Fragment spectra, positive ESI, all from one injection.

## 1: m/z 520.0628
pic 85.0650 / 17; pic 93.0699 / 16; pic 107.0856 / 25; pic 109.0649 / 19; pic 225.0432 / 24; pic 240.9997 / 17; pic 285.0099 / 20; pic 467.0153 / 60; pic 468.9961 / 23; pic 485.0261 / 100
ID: Losses from the precursor: H2O + NH3 to 485.0261. Fragments with one fitting formula: 109.0649 C7H9O+, 107.0856 C8H11+, 93.0699 C7H9+, 85.0650 C5H9O+. Retention time: 10.1 min.

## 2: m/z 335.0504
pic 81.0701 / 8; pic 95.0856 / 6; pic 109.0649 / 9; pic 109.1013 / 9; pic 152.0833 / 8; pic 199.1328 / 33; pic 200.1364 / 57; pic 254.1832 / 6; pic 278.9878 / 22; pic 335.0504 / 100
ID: Losses from the precursor: C4H8 to 278.9878. Fragments with one fitting formula: 109.1013 C8H13+, 109.0649 C7H9O+, 95.0856 C7H11+, 81.0701 C6H9+. Retention time: 10.1 min.

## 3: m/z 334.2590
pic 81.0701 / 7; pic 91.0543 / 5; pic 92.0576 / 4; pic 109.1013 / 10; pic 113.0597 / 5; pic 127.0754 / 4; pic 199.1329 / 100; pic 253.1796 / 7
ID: Ion C17H36NO5+, likely [M+NH4]+ of C17H32O5; structure open. Much of the strong signal is not assigned to this ion. Retention time: 10.1 min.

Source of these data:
Source given for the study: environmental samples
Instrument: Q Exactive
Study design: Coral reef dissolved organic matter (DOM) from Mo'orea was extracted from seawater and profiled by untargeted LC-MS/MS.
Setting: coral reef, Mo'orea
Method: Q Exactive LC-MS/MS, PPL extract
Material: seawater DOM (PPL extract)
Data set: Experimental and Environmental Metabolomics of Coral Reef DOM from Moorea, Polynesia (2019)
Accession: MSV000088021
